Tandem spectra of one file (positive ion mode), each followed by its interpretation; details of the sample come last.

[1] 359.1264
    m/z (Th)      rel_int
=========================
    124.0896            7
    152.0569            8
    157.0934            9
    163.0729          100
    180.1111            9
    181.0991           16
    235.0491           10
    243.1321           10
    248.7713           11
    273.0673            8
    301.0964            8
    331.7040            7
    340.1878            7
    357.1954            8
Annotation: The ion is C18H19N2O6+. This scan alone may not settle the call. Elutes at 2.0 min.

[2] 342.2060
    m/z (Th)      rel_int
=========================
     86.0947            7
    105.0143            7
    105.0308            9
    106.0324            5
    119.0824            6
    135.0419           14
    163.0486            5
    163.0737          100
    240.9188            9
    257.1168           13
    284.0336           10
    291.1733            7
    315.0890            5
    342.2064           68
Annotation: Best ion formula, uncertain: C21H28NO3+. Estimated probability 0.74. Elutes at 4.5 min.
Peak assignments: 342.2064: C21H28NO3+ precursor; 257.1168: C16H17O3+ (C5H11N lost); 163.0737: C10H11O2+; 135.0419: C8H7O2+; 86.0947: C5H12N+

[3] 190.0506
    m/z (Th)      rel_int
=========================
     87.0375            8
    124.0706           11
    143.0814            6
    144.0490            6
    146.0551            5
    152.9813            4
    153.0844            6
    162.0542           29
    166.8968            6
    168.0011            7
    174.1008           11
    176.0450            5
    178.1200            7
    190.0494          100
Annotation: Ion C10H8NO3+, likely [M+H]+ of C10H7NO3; structure open. Elutes at 2.0 min.

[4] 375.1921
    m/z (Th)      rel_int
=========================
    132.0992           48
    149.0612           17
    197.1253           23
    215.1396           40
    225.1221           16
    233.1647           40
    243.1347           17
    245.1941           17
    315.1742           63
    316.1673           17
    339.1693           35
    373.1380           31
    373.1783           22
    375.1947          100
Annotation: Mass differences fit 2 H2O to 339.1693. No confident formula. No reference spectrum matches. Elutes at 2.5 min.

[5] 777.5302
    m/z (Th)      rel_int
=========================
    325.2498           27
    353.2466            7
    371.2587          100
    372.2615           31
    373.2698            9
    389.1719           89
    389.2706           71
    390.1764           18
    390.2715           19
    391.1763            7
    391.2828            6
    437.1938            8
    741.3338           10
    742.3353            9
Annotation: Best ion formula, uncertain: C48H73O8+. Estimated probability 0.57. Elutes at 4.0 min.
Peak assignments: 437.1938: C26H29O6+; 391.2828: C24H39O4+; 391.1763: C21H27O7+; 389.2706: C24H37O4+; 389.1719: C25H25O4+; 373.2698: C24H37O3+; 371.2587: C24H35O3+; 353.2466: C24H33O2+; 325.2498: C23H33O+

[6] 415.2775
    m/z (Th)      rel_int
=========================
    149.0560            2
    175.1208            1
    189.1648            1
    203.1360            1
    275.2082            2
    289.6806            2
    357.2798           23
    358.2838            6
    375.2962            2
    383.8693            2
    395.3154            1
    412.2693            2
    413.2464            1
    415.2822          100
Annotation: Ion C24H40NaO4+, likely [M+Na]+ of C24H40O4; structure open. This scan alone may not settle the call. Estimated probability 0.79. Elutes at 4.1 min.
Peak assignments: 415.2822: C24H40NaO4+ precursor; 357.2798: C24H37O2+ (H3NaO2 lost); 189.1648: C14H21+; 149.0560: C7H10NaO2+

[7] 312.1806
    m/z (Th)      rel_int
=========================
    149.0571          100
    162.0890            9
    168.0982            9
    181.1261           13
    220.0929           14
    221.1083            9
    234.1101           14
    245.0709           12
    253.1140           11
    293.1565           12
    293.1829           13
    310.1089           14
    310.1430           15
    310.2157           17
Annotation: Best ion formula, uncertain: C16H26NO5+. This scan alone may not settle the call. Much of the strong signal is not assigned to this ion. Elutes at 2.4 min.

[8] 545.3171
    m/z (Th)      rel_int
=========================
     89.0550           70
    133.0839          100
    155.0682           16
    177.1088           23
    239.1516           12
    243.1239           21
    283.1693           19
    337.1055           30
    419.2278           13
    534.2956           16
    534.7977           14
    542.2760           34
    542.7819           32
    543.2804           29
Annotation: Best ion formula, uncertain: C24H49O13+. This spectrum alone may not be enough to confirm it. Elutes at 2.8 min.

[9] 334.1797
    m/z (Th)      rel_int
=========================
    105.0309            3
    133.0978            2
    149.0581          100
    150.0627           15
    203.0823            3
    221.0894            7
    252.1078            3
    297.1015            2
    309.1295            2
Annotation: Best ion formula, uncertain: C14H28N3O4S+. This spectrum alone may not be enough to confirm it. Estimated probability 0.55. Elutes at 1.8 min.
Peak assignments: 149.0581: C9H9O2+

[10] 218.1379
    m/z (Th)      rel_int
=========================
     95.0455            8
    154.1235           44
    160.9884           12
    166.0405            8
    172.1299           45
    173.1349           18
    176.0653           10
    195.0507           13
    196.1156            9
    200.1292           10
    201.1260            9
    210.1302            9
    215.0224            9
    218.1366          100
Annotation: Best ion formula, uncertain: C10H20NO4+. Elutes at 1.9 min.

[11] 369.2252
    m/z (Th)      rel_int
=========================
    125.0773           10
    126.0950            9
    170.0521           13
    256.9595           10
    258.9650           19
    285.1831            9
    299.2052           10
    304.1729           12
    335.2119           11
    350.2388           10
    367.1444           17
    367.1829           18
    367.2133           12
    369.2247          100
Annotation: Best ion formula, uncertain: C20H33O6+. Another ion of the same compound would help confirm this. Elutes at 3.3 min.

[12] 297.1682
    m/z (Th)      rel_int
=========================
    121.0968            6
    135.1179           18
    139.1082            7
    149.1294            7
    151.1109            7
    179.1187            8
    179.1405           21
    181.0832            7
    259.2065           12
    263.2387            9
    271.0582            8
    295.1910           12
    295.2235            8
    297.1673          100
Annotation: Mass differences fit C6H10O4 to 151.1109. By mass alone: 135.1179 C10H15+. No confident formula. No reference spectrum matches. Elutes at 4.5 min.

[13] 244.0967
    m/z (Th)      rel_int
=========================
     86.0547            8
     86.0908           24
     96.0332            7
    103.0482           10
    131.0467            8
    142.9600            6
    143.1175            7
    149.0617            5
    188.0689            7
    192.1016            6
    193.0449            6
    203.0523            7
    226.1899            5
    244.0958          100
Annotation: No confident formula. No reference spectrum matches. Elutes at 2.3 min.

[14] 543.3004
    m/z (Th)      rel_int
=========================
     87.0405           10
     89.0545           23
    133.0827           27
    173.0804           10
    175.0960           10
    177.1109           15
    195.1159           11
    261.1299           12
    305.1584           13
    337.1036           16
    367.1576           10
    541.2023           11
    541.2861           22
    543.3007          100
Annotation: Best ion formula, uncertain: C24H47O13+. Elutes at 2.6 min.

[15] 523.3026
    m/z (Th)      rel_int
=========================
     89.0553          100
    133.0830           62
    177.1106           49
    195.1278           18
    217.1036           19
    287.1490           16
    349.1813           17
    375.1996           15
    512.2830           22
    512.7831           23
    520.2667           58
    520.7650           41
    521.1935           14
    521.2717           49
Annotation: No confident formula. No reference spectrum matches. Elutes at 2.8 min.

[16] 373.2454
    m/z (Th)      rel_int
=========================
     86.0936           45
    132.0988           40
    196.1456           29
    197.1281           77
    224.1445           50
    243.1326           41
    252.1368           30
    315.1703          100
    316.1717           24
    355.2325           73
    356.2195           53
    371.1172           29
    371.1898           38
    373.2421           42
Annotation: Mass differences fit NH3 to 356.2195, H2O to 355.2325. No confident formula. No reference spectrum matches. Elutes at 2.5 min.

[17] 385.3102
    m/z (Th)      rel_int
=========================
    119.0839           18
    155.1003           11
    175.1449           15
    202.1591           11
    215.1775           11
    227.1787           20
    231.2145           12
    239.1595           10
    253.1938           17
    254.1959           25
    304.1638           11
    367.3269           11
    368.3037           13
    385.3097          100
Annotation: Best ion formula, uncertain: C26H41O2+. Another ion of the same compound would help confirm this. Elutes at 3.6 min.

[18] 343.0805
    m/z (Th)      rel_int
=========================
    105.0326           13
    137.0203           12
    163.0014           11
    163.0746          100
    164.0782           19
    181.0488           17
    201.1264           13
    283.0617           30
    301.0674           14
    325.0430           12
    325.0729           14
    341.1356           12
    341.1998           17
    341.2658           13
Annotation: Best ion formula, uncertain: C18H15O7+. This scan alone may not settle the call. Estimated probability 0.79. Elutes at 2.3 min.
Peak assignments: 301.0674: C16H13O6+ (C2H2O lost); 283.0617: C16H11O5+ (C2H4O2 lost); 181.0488: C9H9O4+; 163.0746: C10H11O2+; 105.0326: C7H5O+

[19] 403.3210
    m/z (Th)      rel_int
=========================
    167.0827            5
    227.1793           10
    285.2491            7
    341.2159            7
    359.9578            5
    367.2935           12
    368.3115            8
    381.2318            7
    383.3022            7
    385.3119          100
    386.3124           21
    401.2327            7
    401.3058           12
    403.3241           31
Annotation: Ion C26H43O3+, likely [M+H]+ of C26H42O3; structure open. Estimated probability 0.78. Elutes at 3.6 min.
Peak assignments: 385.3119: C26H41O2+ (H2O lost); 227.1793: C17H23+

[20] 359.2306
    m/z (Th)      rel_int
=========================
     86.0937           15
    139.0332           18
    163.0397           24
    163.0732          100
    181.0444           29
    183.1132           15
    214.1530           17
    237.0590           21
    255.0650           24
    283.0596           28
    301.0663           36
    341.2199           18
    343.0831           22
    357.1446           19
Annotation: Best ion formula, uncertain: C16H31N4O5+. This spectrum alone may not be enough to confirm it. Elutes at 2.3 min.

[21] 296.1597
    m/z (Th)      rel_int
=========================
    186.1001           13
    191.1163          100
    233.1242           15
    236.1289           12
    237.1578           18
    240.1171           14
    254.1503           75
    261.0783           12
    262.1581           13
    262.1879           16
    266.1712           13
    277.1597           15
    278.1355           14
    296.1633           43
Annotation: Best ion formula, uncertain: C14H22N3O4+. Estimated probability 0.55. Elutes at 2.1 min.
Peak assignments: 254.1503: C12H20N3O3+ (C2H2O lost); 237.1578: C13H21N2O2+ (CHNO2 lost); 236.1289: C13H18NO3+ (CH4N2O lost); 191.1163: C11H15N2O+; 186.1001: C11H12N3+

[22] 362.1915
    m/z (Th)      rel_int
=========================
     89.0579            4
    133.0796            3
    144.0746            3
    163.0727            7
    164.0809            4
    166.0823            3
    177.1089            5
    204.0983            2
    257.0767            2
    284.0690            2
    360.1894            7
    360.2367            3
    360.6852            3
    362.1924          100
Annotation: By mass alone: 144.0746 C5H10N3O2+, 89.0579 C4H9O2+. Commonly read as 89.0579 (polyethylene glycol unit), though other structures fit. No confident formula. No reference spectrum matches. Elutes at 2.7 min.

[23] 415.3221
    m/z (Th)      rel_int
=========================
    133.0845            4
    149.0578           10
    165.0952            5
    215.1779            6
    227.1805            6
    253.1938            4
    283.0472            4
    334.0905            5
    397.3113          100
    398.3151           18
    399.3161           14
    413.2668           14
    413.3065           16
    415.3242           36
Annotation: [M+H-2H2O]+ of C27H46O5; probably trihydroxycholestanoic acid, CC(CCCC(C)C1CCC2C3C(O)CC4CC(O)CCC4(C)C3CC(O)C12C)C(=O)O or a near isomer. Likely class: Steroids and steroid derivatives. Estimated probability 0.71. Elutes at 4.2 min.
Peak assignments: 397.3113: C27H41O2+ (H2O lost); 227.1805: C17H23+; 215.1779: C16H23+; 149.0578: C9H9O2+
Candidates for C27H46O5 [M+H-2H2O]+, with the chance of each: trihydroxycholestanoic acid, CC(CCCC(C)C1CCC2C3C(O)CC4CC(O)CCC4(C)C3CC(O)C12C)C(=O)O 0.20; CC(CCCC(C)C1CC(O)C2C3C(O)CC4CC(O)CCC4(C)C3CCC12C)C(=O)O 0.04; CCC1C(O)C2C(CC(O)C3(C)C(C(C)CC(C)C(=O)O)CCC23)C2(C)CCC(O)CC12 0.03; not listed 0.73

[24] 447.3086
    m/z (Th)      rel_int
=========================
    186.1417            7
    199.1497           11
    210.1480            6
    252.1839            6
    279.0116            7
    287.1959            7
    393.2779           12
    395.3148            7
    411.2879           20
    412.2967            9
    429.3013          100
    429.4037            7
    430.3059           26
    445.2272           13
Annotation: Best ion formula, uncertain: C27H43O5+. This scan alone may not settle the call. Estimated probability 0.77. Elutes at 3.9 min.
Peak assignments: 429.3013: C27H41O4+ (H2O lost); 411.2879: C27H39O3+ (2 H2O lost); 393.2779: C27H37O2+ (3 H2O lost)

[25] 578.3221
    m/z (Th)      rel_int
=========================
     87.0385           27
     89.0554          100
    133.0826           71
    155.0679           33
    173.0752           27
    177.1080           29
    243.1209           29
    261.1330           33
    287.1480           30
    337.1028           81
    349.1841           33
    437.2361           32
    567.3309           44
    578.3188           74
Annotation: Best ion formula, uncertain: C28H44N5O8+. Another ion of the same compound would help confirm this. Estimated probability 0.64. Elutes at 2.8 min.
Peak assignments: 578.3188: C28H44N5O8+ precursor; 437.2361: C21H33N4O6+; 337.1028: C15H17N2O7+

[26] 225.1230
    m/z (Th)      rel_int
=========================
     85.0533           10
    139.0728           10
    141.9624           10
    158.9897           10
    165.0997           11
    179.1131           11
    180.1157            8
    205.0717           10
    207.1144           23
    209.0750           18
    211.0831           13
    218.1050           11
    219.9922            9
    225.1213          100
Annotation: Best ion formula, uncertain: C11H17N2O3+. Elutes at 2.3 min.

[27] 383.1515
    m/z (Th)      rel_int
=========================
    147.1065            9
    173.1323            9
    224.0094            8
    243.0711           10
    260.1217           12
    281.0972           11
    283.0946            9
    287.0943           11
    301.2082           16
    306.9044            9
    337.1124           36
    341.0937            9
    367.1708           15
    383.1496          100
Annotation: Ion C22H24ClN2O2+, likely [M+H]+ of C22H23ClN2O2; structure open. Elutes at 3.6 min.

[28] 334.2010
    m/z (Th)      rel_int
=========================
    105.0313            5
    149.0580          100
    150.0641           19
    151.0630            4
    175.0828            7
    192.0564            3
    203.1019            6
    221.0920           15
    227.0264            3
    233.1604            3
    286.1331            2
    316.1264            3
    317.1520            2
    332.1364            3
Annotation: Best ion formula, uncertain: C19H28NO4+. Estimated probability 0.57. Elutes at 1.9 min.
Peak assignments: 149.0580: C9H9O2+; 105.0313: C7H5O+

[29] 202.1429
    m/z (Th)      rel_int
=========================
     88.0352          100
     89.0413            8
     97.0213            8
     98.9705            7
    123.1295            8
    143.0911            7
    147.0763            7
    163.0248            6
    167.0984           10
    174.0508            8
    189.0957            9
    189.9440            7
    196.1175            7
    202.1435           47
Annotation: Best ion formula, uncertain: C10H20NO3+. This scan alone may not settle the call. Much of the strong signal is not assigned to this ion. Elutes at 2.3 min.

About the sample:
Organism: Homo sapiens
Instrument: maXis
Data set: DrugMetabolism
